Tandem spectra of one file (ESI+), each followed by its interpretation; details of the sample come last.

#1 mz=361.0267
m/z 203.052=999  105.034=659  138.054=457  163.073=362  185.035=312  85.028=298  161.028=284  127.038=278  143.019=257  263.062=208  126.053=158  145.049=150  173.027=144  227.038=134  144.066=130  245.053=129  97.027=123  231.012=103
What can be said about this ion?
Fragments with one fitting formula: 144.066 C6H10NO3+, 85.028 C4H5O2+. Observed at 0.2 min.

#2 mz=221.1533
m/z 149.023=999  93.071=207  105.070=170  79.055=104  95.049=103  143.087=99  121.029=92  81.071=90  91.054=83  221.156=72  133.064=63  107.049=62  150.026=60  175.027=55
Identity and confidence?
Ion formula probably C14H21O2+. Much of the strong signal is not assigned to this ion. Observed at 5.2 min.

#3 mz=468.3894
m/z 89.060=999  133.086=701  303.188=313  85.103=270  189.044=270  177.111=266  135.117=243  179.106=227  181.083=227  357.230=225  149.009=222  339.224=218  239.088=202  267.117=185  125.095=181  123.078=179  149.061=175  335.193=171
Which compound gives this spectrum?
Ion formula probably C24H54NO7+. Observed at 7.1 min.

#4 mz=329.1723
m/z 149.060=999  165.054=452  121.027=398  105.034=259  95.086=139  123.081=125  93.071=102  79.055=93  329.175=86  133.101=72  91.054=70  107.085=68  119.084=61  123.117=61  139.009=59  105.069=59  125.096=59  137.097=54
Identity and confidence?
Fragments with one fitting formula: 133.101 C10H13+, 123.117 C9H15+, 107.085 C8H11+, 105.069 C8H9+, 95.086 C7H11+, 93.071 C7H9+, 91.054 C7H7+, 79.055 C6H7+. Tentative formulas, best first: C18H26NaO4+ (score 0.09, explains 90%). Observed at 5.2 min.

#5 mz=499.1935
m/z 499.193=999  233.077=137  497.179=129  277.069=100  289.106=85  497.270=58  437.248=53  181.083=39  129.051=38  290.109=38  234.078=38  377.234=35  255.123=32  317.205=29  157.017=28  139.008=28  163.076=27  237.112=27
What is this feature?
Unassigned. Observed at 5.8 min.

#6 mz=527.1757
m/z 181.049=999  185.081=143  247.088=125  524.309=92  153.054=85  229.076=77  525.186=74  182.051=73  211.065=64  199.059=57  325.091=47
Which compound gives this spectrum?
Tentatively COc1cc(C(=O)OCC2OC(Oc3cc(OC)c(OC)c(OC)c3)C(O)C(O)C2O)cc(OC)c1O or a related isomer (C24H30O13, [M+H]+). Class: Tannins. Observed at 3.8 min.
Peaks:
  m/z 325.091 C15H17O8+
  m/z 199.059 C9H11O5+
  m/z 185.081 C9H13O4+
  m/z 181.049 C9H9O4+
  m/z 153.054 C8H9O3+
Chance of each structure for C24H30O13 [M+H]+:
  COc1cc(C(=O)OCC2OC(Oc3cc(OC)c(OC)c(OC)c3)C(O)C(O)C2O)cc(OC)c1O 0.12
  COc1cc(OC)c(OC2OC(COC(=O)c3cc(OC)c(O)c(OC)c3)C(O)C(O)C2O)c(OC)c1 (in silico) 0.04
  other 0.84

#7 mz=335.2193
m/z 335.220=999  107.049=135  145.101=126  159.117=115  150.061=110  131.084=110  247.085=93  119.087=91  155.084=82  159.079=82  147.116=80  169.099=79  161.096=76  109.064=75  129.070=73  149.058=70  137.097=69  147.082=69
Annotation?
Ion formula probably C18H32NaO4+. Observed at 5.8 min.
Peaks:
  m/z 335.220 precursor
  m/z 161.096 C11H13O+
  m/z 159.117 C12H15+
  m/z 159.079 C11H11O+
  m/z 149.058 C7H10NaO2+
  m/z 147.116 C11H15+
  m/z 145.101 C11H13+
  m/z 137.097 C9H13O+
  m/z 131.084 C10H11+
  m/z 129.070 C10H9+
  m/z 109.064 C7H9O+
  m/z 107.049 C7H7O+

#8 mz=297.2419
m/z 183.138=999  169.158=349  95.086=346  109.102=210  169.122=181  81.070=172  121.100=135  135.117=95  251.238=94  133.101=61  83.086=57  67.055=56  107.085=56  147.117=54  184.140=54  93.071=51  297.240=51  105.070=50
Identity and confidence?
Ion formula probably C18H33O3+. A better scan would help confirm this. Observed at 7.0 min.
Peaks:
  m/z 297.240 precursor
  m/z 251.238 C17H31O+ loss of CH2O2
  m/z 183.138 C11H19O2+
  m/z 169.158 C11H21O+
  m/z 169.122 C10H17O2+
  m/z 147.117 C11H15+
  m/z 135.117 C10H15+
  m/z 133.101 C10H13+
  m/z 121.100 C9H13+
  m/z 109.102 C8H13+
  m/z 107.085 C8H11+
  m/z 105.070 C8H9+
  m/z 95.086 C7H11+
  m/z 93.071 C7H9+
  m/z 83.086 C6H11+
  m/z 81.070 C6H9+

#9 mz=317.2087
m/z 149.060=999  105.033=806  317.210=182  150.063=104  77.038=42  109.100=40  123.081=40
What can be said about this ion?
A weak lead: FA 18:3;O, C18H30O3, [M+Na]+. This ion alone may not settle the call. Observed at 6.7 min.
Peaks:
  m/z 317.210 precursor
  m/z 149.060 C9H9O2+
  m/z 123.081 C8H11O+
  m/z 109.100 C8H13+
  m/z 105.033 C7H5O+
  m/z 77.038 C6H5+

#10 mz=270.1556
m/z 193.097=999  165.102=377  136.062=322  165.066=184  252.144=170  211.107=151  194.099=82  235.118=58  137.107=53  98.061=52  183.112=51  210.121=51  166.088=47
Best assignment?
C11H20N5O3+; most likely C11H19N5O3 as [M+H]+. No structure assigned. Observed at 0.4 min.
Peaks:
  m/z 252.144 C11H18N5O2+ loss of H2O
  m/z 235.118 C11H15N4O2+ loss of H2O + NH3
  m/z 211.107 C10H15N2O3+ loss of CH5N3
  m/z 193.097 C10H13N2O2+ loss of CH7N3O
  m/z 183.112 C9H15N2O2+ loss of C2H5N3O
  m/z 165.102 C9H13N2O+
  m/z 165.066 C8H9N2O2+
  m/z 137.107 C8H13N2+
  m/z 136.062 C5H6N5+
  m/z 98.061 C5H8NO+
Chance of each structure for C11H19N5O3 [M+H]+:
  N=C(N)NCCCC1NC(=O)C2(O)CCCN2C1=O (in silico) 0.16
  N=C(N)NCCCC1(O)NC(=O)C2CCCN2C1=O (in silico) 0.03
  other 0.81

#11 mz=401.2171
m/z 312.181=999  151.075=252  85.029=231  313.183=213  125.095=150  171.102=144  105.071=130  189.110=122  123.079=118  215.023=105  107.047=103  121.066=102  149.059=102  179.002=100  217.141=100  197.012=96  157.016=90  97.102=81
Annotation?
Fragments with one fitting formula: 171.102 C9H15O3+, 121.066 C8H9O+, 97.102 C7H13+, 85.029 C4H5O2+. Observed at 4.7 min.

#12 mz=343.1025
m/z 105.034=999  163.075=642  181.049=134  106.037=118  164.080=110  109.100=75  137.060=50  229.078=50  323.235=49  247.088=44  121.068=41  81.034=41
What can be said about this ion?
Tentatively COc1cc(C(=O)OCC2OC(O)C(O)C(O)C2O)cc(OC)c1O or a related isomer (C15H20O10, [M+H-H2O]+). A better scan would help confirm this. Observed at 3.8 min.
Peaks:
  m/z 181.049 C9H9O4+
  m/z 163.075 C10H11O2+
  m/z 137.060 C8H9O2+
  m/z 109.100 C8H13+
  m/z 105.034 C7H5O+
  m/z 81.034 C5H5O+
Chance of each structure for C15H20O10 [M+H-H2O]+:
  COc1cc(C(=O)OCC2OC(O)C(O)C(O)C2O)cc(OC)c1O 0.24
  Benzoic acid + 1O, 2MeO, O-Hex, COc1cc(C(=O)OC2OC(CO)C(O)C(O)C2O)cc(OC)c1O 0.07
  COc1cc(C(=O)OC2C(O)OC(CO)C(O)C2O)cc(OC)c1O 0.04
  COc1cc(C(=O)OC2C(O)C(O)OC(CO)C2O)cc(OC)c1O (in silico) 0.03
  other 0.62

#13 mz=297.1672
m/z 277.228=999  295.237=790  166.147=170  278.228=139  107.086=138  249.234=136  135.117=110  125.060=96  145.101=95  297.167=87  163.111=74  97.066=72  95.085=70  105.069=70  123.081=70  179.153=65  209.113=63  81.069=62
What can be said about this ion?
Fragments with one fitting formula: 145.101 C11H13+, 135.117 C10H15+, 107.086 C8H11+, 105.069 C8H9+, 95.085 C7H11+, 81.069 C6H9+. Observed at 4.3 min.

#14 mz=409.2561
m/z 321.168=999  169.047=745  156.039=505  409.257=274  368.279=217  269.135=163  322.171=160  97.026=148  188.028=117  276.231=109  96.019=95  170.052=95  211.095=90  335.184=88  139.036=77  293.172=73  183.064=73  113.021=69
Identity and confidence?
Fragments with one fitting formula: 96.019 C3H2N3O+. Tentative formulas, best first: C21H38NaO6+ (score 0.09, explains 78%). Observed at 6.3 min.

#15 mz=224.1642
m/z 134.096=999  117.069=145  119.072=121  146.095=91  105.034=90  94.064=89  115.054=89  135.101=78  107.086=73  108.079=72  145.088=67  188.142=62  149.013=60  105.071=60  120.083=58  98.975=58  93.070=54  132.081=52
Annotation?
C13H22NO2+; most likely C13H21NO2 as [M+H]+. No structure assigned. Observed at 4.5 min.
Peaks:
  m/z 146.095 C10H12N+ loss of C3H10O2
  m/z 134.096 C9H12N+ loss of C4H10O2
  m/z 119.072 C8H9N+•
  m/z 117.069 C9H9+
  m/z 115.054 C9H7+
  m/z 107.086 C8H11+
  m/z 105.071 C8H9+
  m/z 105.034 C7H5O+
  m/z 94.064 C6H8N+
  m/z 93.070 C7H9+

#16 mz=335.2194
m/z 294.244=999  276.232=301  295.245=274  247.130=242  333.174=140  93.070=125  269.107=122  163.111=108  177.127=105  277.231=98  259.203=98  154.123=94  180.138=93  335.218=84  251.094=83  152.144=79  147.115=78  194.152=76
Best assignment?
Composition C18H32NaO4+; not identified further. Much of the strong signal is not assigned to this ion. Observed at 6.6 min.

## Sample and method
Organism or sample type: Homo sapiens
MS platform: maXis
Study design: Preterm infants born to mothers with or without a history of asthma were followed in the NICU. Stool (FS) and breast milk feed (BMS) samples were profiled by untargeted LC-MS/MS to compare metabolomes between maternal asthma and control groups over the first weeks of life.
Run details: clinical group: preterm infant; method: C18 RP-UHPLC, positive mode, Bruker maXis; material: infant stool
Dataset: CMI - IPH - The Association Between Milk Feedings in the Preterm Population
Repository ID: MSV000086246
